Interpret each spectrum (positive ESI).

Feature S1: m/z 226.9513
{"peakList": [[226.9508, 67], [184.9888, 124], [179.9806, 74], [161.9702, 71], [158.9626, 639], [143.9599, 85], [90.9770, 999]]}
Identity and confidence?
Likely inorganic or metal-containing ion. It comes off at 14.3 min.

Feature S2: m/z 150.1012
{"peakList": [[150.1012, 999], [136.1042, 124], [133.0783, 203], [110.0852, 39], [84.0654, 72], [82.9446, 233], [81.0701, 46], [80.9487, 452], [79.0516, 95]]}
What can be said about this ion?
Ion formula probably C8H12N3+. This scan alone may not settle the call. It comes off at 14.1 min.

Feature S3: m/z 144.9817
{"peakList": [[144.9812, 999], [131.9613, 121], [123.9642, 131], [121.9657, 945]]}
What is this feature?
Likely inorganic or metal-containing ion. It comes off at 13.9 min.

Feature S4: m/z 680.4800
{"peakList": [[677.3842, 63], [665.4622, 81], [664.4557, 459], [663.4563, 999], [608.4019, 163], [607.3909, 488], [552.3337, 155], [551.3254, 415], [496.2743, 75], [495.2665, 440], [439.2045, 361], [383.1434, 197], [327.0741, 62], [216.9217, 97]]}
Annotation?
[M+NH4]+ of C42H63O4P, probably Tris(2,4-di-tert-butylphenyl)phosphate, CC(C)(C)c1ccc(OP(=O)(Oc2ccc(C(C)(C)C)cc2C(C)(C)C)Oc2ccc(C(C)(C)C)cc2C(C)(C)C)c(C(C)(C)C)c1. It comes off at 14.4 min.
Ranked candidates for C42H63O4P [M+NH4]+: Tris(2,4-di-tert-butylphenyl)phosphate, CC(C)(C)c1ccc(OP(=O)(Oc2ccc(C(C)(C)C)cc2C(C)(C)C)Oc2ccc(C(C)(C)C)cc2C(C)(C)C)c(C(C)(C)C)c1 (0.81); not listed (0.19)
Peak assignments: 663.4563 = C42H64O4P+ (NH3 lost); 607.3909 = C38H56O4P+ (C4H11N lost); 551.3254 = C34H48O4P+; 495.2665 = C30H40O4P+; 439.2045 = C26H32O4P+; 383.1434 = C22H24O4P+

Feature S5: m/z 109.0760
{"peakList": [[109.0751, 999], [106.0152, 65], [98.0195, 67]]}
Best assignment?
Ion formula probably C6H9N2+. It comes off at 14.1 min.

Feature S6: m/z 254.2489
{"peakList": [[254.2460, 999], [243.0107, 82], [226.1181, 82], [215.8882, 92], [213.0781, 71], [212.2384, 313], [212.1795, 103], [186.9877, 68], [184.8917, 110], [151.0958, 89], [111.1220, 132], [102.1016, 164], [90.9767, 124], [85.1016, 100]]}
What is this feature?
Ion formula probably C16H32NO+. This scan alone may not settle the call. It comes off at 14.1 min.

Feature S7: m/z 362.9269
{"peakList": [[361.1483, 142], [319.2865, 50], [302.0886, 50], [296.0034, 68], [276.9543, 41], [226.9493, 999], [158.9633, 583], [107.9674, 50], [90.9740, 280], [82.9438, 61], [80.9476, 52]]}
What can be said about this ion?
Likely inorganic or metal-containing ion. It comes off at 14.1 min.

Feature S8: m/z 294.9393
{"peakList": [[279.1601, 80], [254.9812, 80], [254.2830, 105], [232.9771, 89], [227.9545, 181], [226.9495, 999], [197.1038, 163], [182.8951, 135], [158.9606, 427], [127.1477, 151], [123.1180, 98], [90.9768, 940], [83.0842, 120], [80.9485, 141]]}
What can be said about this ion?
Likely inorganic or metal-containing ion. It comes off at 14.0 min.

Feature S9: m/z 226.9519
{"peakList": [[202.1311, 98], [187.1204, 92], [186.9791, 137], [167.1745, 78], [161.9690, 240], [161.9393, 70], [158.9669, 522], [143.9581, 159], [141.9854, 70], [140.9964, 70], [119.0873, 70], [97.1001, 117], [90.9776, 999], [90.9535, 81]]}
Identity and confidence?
Likely inorganic or metal-containing ion. This scan alone may not settle the call. It comes off at 13.3 min.

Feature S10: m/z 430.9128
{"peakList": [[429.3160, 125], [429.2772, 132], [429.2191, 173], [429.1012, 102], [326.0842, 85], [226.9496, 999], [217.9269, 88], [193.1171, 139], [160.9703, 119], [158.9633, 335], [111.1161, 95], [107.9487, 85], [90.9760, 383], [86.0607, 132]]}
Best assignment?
Low-mass fragments fit 111.1161 C8H15+, 86.0607 C4H8NO+. It comes off at 13.8 min.

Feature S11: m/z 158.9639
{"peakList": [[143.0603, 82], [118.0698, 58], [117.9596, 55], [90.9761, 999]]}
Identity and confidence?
Likely salt cluster ion: C2H2O4Na3+. This scan alone may not settle the call. It comes off at 13.2 min.

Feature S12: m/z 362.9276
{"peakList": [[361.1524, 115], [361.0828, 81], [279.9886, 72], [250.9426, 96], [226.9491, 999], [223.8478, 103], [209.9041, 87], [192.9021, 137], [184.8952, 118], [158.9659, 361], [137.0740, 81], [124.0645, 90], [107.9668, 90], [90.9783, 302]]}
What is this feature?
Likely inorganic or metal-containing ion. This scan alone may not settle the call. It comes off at 13.6 min.

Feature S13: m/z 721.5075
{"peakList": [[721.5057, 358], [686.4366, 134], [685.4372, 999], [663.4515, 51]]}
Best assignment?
Ion formula probably C44H70N2O4P+. This ion alone may not settle the call. Some main peaks are unassigned, so the spectrum may be mixed. It comes off at 14.3 min.

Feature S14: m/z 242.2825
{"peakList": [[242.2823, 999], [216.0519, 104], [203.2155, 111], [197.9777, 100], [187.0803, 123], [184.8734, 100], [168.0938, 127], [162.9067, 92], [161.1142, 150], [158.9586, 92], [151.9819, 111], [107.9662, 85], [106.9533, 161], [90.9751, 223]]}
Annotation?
Ion formula probably C16H36N+. This scan alone may not settle the call. It comes off at 13.8 min.

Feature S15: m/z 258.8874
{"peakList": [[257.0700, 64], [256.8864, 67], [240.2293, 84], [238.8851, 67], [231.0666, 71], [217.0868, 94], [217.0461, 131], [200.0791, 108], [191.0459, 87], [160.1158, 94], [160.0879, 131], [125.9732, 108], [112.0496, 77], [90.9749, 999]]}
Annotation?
Likely salt cluster ion: CH5O4Cl2Na3K+. This scan alone may not settle the call. It comes off at 13.9 min.

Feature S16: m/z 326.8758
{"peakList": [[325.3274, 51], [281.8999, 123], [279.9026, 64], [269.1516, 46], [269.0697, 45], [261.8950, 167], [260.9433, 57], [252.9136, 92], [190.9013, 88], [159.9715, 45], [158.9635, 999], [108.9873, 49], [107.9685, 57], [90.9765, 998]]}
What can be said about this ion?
Likely inorganic or metal-containing ion. It comes off at 13.8 min.

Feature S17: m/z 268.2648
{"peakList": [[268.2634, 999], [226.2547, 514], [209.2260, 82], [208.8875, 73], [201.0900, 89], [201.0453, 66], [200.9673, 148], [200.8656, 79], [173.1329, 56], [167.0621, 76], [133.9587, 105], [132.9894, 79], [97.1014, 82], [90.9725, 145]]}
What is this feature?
Ion formula probably C17H34NO+. This scan alone may not settle the call. It comes off at 14.2 min.

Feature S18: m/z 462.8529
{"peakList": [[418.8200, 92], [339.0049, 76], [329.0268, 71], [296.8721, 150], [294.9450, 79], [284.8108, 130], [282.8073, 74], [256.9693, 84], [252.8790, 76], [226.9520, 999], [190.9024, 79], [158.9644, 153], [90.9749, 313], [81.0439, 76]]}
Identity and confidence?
Ion formula probably C17H7BrCl2KO4+. This scan alone may not settle the call. It comes off at 13.9 min.

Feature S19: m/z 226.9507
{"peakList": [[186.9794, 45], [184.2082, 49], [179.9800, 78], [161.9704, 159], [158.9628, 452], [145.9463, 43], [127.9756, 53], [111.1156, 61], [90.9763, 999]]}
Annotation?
Likely inorganic or metal-containing ion. This scan alone may not settle the call. It comes off at 13.7 min.

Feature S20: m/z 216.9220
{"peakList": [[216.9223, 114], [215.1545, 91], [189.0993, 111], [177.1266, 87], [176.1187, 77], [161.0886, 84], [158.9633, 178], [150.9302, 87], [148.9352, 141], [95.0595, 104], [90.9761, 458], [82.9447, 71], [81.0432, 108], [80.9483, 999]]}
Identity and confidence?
Likely inorganic or metal-containing ion. It comes off at 14.1 min.

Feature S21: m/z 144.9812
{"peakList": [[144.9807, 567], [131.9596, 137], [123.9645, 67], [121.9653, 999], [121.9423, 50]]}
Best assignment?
Likely inorganic or metal-containing ion. It comes off at 13.3 min.

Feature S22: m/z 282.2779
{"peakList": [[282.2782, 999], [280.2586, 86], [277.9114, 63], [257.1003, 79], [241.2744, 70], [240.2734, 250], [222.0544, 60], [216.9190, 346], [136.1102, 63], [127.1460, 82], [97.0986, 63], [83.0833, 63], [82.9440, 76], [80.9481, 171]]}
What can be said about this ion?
Ion formula probably C18H36NO+. This scan alone may not settle the call. It comes off at 14.0 min.

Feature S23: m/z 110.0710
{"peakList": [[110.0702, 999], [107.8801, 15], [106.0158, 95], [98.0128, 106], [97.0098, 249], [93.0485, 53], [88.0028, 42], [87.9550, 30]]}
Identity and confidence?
Ion C5H8N3+, likely [M+H]+ of C5H7N3; structure open. It comes off at 13.8 min.

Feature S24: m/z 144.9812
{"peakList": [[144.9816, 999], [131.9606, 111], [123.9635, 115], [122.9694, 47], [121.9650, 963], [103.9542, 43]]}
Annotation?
Likely inorganic or metal-containing ion. It comes off at 14.4 min.

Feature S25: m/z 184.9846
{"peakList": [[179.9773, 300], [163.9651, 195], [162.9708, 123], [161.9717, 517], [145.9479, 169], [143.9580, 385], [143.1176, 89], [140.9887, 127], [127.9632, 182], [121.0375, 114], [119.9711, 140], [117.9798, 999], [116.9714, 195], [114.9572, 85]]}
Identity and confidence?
Likely inorganic or metal-containing ion. It comes off at 13.5 min.

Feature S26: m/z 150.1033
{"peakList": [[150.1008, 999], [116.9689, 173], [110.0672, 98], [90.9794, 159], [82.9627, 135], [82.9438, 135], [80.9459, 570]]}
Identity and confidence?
The ion is C8H12N3+. This scan alone may not settle the call. It comes off at 13.9 min.

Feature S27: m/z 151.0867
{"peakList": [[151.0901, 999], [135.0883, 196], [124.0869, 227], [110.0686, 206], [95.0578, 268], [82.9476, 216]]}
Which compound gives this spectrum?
Ion formula probably C8H11N2O+. It comes off at 13.6 min.

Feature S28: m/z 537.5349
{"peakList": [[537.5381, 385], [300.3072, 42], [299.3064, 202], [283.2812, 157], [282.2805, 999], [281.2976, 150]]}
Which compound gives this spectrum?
[M+H]+ of C34H68N2O2; a weak lead is N-[2-(hexadecanoylamino)ethyl]hexadecanamide, CCCCCCCCCCCCCCCC(=O)NCCNC(=O)CCCCCCCCCCCCCCC or something close to it. Likely class: Fatty Acyls. This scan alone may not settle the call. It comes off at 14.3 min.
Ranked candidates for C34H68N2O2 [M+H]+: N-[2-(hexadecanoylamino)ethyl]hexadecanamide, CCCCCCCCCCCCCCCC(=O)NCCNC(=O)CCCCCCCCCCCCCCC (0.67); not listed (0.33)
Peak assignments: 537.5381 = C34H69N2O2+ precursor; 299.3064 = C18H39N2O+; 282.2805 = C18H36NO+

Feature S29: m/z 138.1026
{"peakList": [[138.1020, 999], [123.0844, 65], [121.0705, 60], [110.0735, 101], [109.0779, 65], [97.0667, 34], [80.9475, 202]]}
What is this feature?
Ion formula probably C7H12N3+. This scan alone may not settle the call. It comes off at 13.6 min.

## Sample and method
Species: Citrus sinensis
Acquired on: maXis 4G
Preparation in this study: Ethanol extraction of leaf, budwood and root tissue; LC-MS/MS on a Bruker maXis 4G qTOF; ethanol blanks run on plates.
Genotype: rootstock Sour Orange
Health: Survivor
Setting: orchard grove
Disease rating: 1
Strain: Parson Brown scion
Material: Budwood
Extract: ethanol
Data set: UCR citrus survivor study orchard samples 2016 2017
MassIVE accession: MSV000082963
